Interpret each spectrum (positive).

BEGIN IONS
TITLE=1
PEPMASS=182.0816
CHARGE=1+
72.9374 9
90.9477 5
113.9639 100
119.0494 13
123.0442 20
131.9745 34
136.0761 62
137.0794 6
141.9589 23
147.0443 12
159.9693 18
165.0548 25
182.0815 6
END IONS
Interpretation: The ion is C9H12NO3+. Possibly formed in the source. Much of the strong signal is not assigned to this ion. Observed at 27 s.

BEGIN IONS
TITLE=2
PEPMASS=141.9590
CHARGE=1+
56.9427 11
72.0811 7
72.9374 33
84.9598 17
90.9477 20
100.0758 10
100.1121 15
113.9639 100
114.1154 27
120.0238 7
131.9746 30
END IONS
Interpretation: Likely inorganic or metal-containing ion. Observed at 29 s.

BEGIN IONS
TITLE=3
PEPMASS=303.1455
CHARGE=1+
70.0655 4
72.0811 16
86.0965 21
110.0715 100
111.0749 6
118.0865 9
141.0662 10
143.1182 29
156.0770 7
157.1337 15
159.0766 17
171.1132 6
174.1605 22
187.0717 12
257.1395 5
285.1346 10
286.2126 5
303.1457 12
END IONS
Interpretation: Tentatively Histidinyl-Phenylalanine, NC(Cc1cnc[nH]1)C(=O)NC(Cc1ccccc1)C(=O)O or a related isomer (C15H18N4O3, [M+H]+). Class: Carboxylic acids and derivatives. Observed at 25 s.
Annotated peaks: 303.1457 C15H19N4O3+ (precursor) | 285.1346 C15H17N4O2+ (H2O lost) | 257.1395 C14H17N4O+ (CH2O2 lost) | 171.1132 C8H15N2O2+ | 159.0766 C6H11N2O3+ | 156.0770 C6H10N3O2+ | 143.1182 C7H15N2O+ | 141.0662 C6H9N2O2+ | 118.0865 C5H12NO2+ | 110.0715 C5H8N3+ | 86.0965 C5H12N+ | 72.0811 C4H10N+ | 70.0655 C4H8N+
Structure candidates for C15H18N4O3 [M+H]+, most likely first: Histidinyl-Phenylalanine, NC(Cc1cnc[nH]1)C(=O)NC(Cc1ccccc1)C(=O)O: 14% | Phe-his, NC(Cc1ccccc1)C(=O)NC(Cc1cnc[nH]1)C(=O)O: 6% | not listed: 80%

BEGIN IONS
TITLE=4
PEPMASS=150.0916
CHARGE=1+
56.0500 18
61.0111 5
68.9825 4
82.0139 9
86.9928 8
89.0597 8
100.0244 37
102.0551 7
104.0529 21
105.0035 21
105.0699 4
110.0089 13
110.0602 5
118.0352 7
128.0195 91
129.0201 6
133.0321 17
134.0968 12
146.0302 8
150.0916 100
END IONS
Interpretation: Best ion formula, uncertain: C9H12NO+. This ion alone may not settle the call. Much of the strong signal is not assigned to this ion. Observed at 26 s.

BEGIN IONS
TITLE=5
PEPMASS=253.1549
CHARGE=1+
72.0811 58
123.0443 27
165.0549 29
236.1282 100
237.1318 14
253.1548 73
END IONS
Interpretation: [M+H]+ of C13H20N2O3, probably N-(4-aminobutyl)-3-(3,4-dihydroxyphenyl)propanimidic acid, NCCCCNC(=O)CCc1ccc(O)c(O)c1. Class: Phenols. Observed at 29 s.
Annotated peaks: 253.1548 C13H21N2O3+ (precursor) | 236.1282 C13H18NO3+ (NH3 lost) | 165.0549 C9H9O3+ (*C(=O)CCc1ccc(O)c(O)c1) | 123.0443 C7H7O2+ (*Cc1ccc(O)c(O)c1) | 72.0811 C4H10N+ (*CCCCN)
Structure candidates for C13H20N2O3 [M+H]+, most likely first: N-(4-aminobutyl)-3-(3,4-dihydroxyphenyl)propanimidic acid, NCCCCNC(=O)CCc1ccc(O)c(O)c1: 77% | not listed: 23%

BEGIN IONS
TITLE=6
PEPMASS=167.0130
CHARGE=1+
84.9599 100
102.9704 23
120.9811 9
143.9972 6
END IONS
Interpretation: Likely inorganic or metal-containing ion. Observed at 25 s.

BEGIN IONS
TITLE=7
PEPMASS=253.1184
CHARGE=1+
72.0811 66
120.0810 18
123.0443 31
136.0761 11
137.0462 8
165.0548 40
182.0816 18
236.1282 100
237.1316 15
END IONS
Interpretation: C12H17N2O4+; most likely C12H16N2O4 as [M+H]+. No structure assigned. Observed at 27 s.
Annotated peaks: 182.0816 C9H12NO3+ (C3H5NO lost) | 165.0548 C9H9O3+ (C3H8N2O lost) | 136.0761 C8H10NO+ | 123.0443 C7H7O2+ | 120.0810 C8H10N+ | 72.0811 C4H10N+
Structure candidates for C12H16N2O4 [M+H]+, most likely first: CC(N)C(=O)NC(Cc1ccc(O)cc1)C(=O)O: 48% | CNCC(=O)NC(Cc1ccc(O)cc1)C(=O)O: 8% | H-Beta-Ala-Tyr-OH, NCCC(=O)NC(Cc1ccc(O)cc1)C(=O)O: 5% | not listed: 39%

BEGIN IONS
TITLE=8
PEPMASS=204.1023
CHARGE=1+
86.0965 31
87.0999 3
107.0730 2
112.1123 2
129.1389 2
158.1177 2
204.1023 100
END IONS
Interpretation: Best ion formula, uncertain: C12H14NO2+. Observed at 23 s.

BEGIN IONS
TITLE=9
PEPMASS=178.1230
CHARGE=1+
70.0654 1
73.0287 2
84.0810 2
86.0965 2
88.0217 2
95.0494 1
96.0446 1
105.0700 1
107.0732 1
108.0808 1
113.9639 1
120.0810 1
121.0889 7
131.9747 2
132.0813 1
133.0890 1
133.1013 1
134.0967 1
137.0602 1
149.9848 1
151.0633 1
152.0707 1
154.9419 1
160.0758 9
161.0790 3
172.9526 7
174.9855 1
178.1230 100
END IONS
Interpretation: The ion is C11H16NO+. This scan alone may not settle the call. Observed at 28 s.

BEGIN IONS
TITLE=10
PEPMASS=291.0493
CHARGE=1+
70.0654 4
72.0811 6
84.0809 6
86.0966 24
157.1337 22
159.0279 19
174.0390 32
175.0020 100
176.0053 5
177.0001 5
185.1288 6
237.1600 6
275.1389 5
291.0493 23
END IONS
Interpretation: Tentatively Deoxyinosine, O=c1[nH]cnc2c1ncn2C1CC(O)C(CO)O1 (C10H12N4O4, [M+K]+). Observed at 23 s.
Annotated peaks: 291.0493 C10H12KN4O4+ (precursor) | 174.0390 C4H6N4O4+• | 84.0809 C5H10N+ | 72.0811 C4H10N+ | 70.0654 C4H8N+
Structure candidates for C10H12N4O4 [M+K]+, most likely first: Deoxyinosine, O=c1[nH]cnc2c1ncn2C1CC(O)C(CO)O1: 54% | not listed: 46%

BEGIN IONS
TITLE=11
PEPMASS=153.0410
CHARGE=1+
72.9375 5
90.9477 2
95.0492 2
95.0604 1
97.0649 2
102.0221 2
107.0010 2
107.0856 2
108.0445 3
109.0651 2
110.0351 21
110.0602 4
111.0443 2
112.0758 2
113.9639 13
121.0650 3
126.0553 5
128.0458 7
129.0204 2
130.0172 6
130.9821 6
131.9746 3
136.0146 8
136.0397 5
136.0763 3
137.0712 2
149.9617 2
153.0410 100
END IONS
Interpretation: C5H5N4O2+; most likely C5H4N4O2 as [M+H]+. No structure assigned. Observed at 25 s.

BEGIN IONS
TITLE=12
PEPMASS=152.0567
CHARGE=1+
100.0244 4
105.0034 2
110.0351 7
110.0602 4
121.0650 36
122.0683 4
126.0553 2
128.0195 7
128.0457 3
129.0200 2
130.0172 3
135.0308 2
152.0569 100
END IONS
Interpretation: The ion is C5H6N5O+. Observed at 23 s.

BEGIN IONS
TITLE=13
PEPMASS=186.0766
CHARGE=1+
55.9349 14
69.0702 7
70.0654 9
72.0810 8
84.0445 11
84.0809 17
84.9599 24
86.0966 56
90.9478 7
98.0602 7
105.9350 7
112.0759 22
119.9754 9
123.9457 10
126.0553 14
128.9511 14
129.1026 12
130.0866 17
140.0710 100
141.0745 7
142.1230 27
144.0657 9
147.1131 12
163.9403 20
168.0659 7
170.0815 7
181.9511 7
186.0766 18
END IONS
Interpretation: Best ion formula, uncertain: C8H12NO4+. This scan alone may not settle the call. Observed at 25 s.
Annotated peaks: 186.0766 C8H12NO4+ (precursor) | 168.0659 C8H10NO3+ (H2O lost) | 144.0657 C6H10NO3+ (C2H2O lost) | 140.0710 C7H10NO2+ (CH2O2 lost) | 130.0866 C6H12NO2+ (C2O2 lost) | 126.0553 C6H8NO2+ (C2H4O2 lost) | 112.0759 C6H10NO+ (C2H2O3 lost) | 98.0602 C5H8NO+ (C3H4O3 lost) | 86.0966 C5H12N+ (C3O4 lost) | 84.0809 C5H10N+ | 84.0445 C4H6NO+ | 72.0810 C4H10N+ | 70.0654 C4H8N+ | 69.0702 C5H9+

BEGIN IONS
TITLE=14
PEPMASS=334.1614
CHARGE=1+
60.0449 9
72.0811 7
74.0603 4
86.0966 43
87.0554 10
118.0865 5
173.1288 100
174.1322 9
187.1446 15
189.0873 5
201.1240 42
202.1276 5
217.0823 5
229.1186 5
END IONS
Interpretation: C13H24N3O7+; most likely C13H23N3O7 as [M+H]+. No structure assigned. Class: Polypeptides. Observed at 26 s.
Annotated peaks: 229.1186 C10H17N2O4+ | 217.0823 C8H13N2O5+ | 201.1240 C9H17N2O3+ | 189.0873 C7H13N2O4+ | 187.1446 C9H19N2O2+ | 173.1288 C8H17N2O2+ | 118.0865 C5H12NO2+ | 87.0554 C3H7N2O+ | 86.0966 C5H12N+ | 74.0603 C3H8NO+ | 72.0811 C4H10N+ | 60.0449 C2H6NO+
Structure candidates for C13H23N3O7 [M+H]+, most likely first: Ser-Leu-Asp, CC(C)CC(NC(=O)C(N)CO)C(=O)NC(CC(=O)O)C(=O)O: 11% | Ser-Ile-Asp, CCC(C)C(NC(=O)C(N)CO)C(=O)NC(CC(=O)O)C(=O)O: 3% | not listed: 86%

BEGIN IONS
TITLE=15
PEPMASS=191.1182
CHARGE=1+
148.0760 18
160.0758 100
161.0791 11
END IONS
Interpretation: [M+H]+ of C11H14N2O, probably N-Methylserotonin, CNCCc1c[nH]c2ccc(O)cc12. Class: Indoles and derivatives. Observed at 29 s.
Annotated peaks: 160.0758 C10H10NO+ (CH5N lost) | 148.0760 C9H10NO+ (C2H5N lost)
Structure candidates for C11H14N2O [M+H]+, most likely first: N-Methylserotonin, CNCCc1c[nH]c2ccc(O)cc12: 78% | not listed: 22%

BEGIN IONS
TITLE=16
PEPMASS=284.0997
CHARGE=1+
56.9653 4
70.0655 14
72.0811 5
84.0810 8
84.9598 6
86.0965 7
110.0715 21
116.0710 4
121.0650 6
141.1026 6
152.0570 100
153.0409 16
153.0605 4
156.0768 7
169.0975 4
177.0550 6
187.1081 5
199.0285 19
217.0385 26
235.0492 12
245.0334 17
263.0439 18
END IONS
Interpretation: C10H14N5O5+; most likely C10H13N5O5 as [M+H]+. No structure assigned. This scan alone may not settle the call. Observed at 23 s.
Annotated peaks: 169.0975 C8H13N2O2+ | 156.0768 C6H10N3O2+ | 153.0409 C5H5N4O2+ | 152.0570 C5H6N5O+ | 141.1026 C7H13N2O+ | 116.0710 C5H10NO2+ | 110.0715 C5H8N3+ | 84.0810 C5H10N+ | 72.0811 C4H10N+ | 70.0655 C4H8N+
Structure candidates for C10H13N5O5 [M+H]+, most likely first: Guanosine, Nc1nc2c(ncn2C2OC(CO)C(O)C2O)c(=O)[nH]1: 8% | O=c1[nH]c(NC2OCC(O)C(O)C2O)nc2nc[nH]c12: 3% | not listed: 89%

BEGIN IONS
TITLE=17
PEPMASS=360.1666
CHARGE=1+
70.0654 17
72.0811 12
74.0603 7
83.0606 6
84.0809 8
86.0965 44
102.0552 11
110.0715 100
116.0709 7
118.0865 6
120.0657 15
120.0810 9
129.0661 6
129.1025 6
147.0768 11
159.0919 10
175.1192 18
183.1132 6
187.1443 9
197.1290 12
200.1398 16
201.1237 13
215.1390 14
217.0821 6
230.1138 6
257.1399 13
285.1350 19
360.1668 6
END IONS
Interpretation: Likely NC(Cc1cnc[nH]1)C(=O)NC(Cc1ccccc1)C(=O)NCC(=O)O or a close isomer (C17H21N5O4, [M+H]+). Class: Polypeptides. Observed at 28 s.
Annotated peaks: 360.1668 C17H22N5O4+ (precursor) | 285.1350 C15H17N4O2+ (C2H5NO2 lost) | 257.1399 C14H17N4O+ | 230.1138 C9H16N3O4+ | 201.1237 C9H17N2O3+ | 200.1398 C9H18N3O2+ | 197.1290 C10H17N2O2+ | 183.1132 C9H15N2O2+ | 175.1192 C6H15N4O2+ | 159.0919 C10H11N2+ | 147.0768 C5H11N2O3+ | 129.1025 C6H13N2O+ | 129.0661 C5H9N2O2+ | 120.0810 C8H10N+ | 120.0657 C4H10NO3+ | 118.0865 C5H12NO2+ | 116.0709 C5H10NO2+ | 110.0715 C5H8N3+ | 102.0552 C4H8NO2+ | 86.0965 C5H12N+ | 84.0809 C5H10N+ | 83.0606 C4H7N2+ | 74.0603 C3H8NO+ | 72.0811 C4H10N+ | 70.0654 C4H8N+
Structure candidates for C17H21N5O4 [M+H]+, most likely first: NC(Cc1cnc[nH]1)C(=O)NC(Cc1ccccc1)C(=O)NCC(=O)O: 74% | not listed: 26%

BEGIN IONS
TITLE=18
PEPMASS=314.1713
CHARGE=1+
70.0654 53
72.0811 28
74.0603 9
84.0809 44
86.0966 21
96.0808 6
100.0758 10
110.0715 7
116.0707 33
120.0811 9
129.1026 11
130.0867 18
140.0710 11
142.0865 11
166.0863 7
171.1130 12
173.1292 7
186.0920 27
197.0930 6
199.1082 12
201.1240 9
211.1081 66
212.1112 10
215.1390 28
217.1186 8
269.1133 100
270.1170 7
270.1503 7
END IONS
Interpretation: Best ion formula, uncertain: C14H24N3O5+. Observed at 29 s.
Annotated peaks: 269.1133 C12H17N2O5+ (C2H7N lost) | 217.1186 C9H17N2O4+ (C5H7NO lost) | 215.1390 C10H19N2O3+ (C4H5NO2 lost) | 211.1081 C10H15N2O3+ | 201.1240 C9H17N2O3+ | 199.1082 C9H15N2O3+ | 197.0930 C9H13N2O3+ | 186.0920 C12H12NO+ | 173.1292 C8H17N2O2+ | 171.1130 C8H15N2O2+ | 166.0863 C9H12NO2+ | 142.0865 C7H12NO2+ | 140.0710 C7H10NO2+ | 130.0867 C6H12NO2+ | 129.1026 C6H13N2O+ | 120.0811 C8H10N+ | 116.0707 C5H10NO2+ | 110.0715 C5H8N3+ | 100.0758 C5H10NO+ | 96.0808 C6H10N+ | 86.0966 C5H12N+ | 84.0809 C5H10N+ | 74.0603 C3H8NO+ | 72.0811 C4H10N+ | 70.0654 C4H8N+

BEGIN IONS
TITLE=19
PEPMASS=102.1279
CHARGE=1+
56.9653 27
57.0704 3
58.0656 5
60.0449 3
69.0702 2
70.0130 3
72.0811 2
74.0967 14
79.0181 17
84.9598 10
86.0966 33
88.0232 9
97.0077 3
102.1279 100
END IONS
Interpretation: C6H16N+; most likely C6H15N as [M+H]+. No structure assigned. Observed at 27 s.

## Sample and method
Organism or sample type: Homo sapiens
Acquired on: Q Exactive
Preparation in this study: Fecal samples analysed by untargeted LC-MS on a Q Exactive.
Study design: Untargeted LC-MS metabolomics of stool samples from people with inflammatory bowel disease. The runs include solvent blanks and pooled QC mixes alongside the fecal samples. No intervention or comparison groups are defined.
Material: feces
Clinical group: inflammatory bowel disease
Project: IBD Stool Samples Metabolomics
Keywords: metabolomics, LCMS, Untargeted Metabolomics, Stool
